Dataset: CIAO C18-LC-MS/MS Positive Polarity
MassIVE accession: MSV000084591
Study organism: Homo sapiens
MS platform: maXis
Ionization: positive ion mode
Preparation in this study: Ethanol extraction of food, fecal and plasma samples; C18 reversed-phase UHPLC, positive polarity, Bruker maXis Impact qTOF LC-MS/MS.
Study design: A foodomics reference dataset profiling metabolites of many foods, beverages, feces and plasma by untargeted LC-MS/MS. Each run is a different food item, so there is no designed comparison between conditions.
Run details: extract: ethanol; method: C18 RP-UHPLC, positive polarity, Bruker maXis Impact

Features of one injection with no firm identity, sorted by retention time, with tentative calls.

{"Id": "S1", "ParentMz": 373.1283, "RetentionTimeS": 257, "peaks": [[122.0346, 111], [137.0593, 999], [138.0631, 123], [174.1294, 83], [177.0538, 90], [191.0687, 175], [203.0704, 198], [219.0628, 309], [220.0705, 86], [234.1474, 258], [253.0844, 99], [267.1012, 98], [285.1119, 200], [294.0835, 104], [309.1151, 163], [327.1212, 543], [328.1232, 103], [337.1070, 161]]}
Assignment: Mass differences fit 2 H2O to 337.1070, CH2O2 to 327.1212. Tentative composition C20H21O7+. This scan alone may not settle the call.

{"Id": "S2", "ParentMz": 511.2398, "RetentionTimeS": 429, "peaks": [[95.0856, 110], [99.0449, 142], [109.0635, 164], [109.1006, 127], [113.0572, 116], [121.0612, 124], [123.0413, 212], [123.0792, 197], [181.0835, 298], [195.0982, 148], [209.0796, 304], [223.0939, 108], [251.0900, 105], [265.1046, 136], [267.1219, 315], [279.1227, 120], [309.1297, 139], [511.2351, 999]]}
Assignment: Small ions: 109.1006 C8H13+, 95.0856 C7H11+. Formula: undetermined. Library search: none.

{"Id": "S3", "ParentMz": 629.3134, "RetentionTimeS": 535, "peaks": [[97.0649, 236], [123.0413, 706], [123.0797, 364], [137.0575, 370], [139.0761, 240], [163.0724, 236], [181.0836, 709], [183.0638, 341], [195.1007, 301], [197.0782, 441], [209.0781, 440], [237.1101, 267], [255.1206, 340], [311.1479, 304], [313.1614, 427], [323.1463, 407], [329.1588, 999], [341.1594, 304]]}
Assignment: Small ions: 97.0649 C6H9O+. Formula: undetermined. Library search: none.

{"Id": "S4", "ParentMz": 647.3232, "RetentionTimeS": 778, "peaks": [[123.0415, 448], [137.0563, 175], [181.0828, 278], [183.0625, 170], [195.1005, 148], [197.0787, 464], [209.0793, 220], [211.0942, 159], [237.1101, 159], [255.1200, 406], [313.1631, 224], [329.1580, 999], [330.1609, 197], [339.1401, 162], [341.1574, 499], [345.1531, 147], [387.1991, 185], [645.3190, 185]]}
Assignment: Candidate ion formulas, none certain: C29H52NaO14+ (score 0.15, explains 96%). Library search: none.

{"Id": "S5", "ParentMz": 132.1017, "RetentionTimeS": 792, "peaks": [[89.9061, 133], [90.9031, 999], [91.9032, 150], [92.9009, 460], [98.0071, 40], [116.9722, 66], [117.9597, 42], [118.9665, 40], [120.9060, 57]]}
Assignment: Ion formula C6H14NO2+; adduct and structure open. Some main peaks are unassigned, so the spectrum may be mixed.
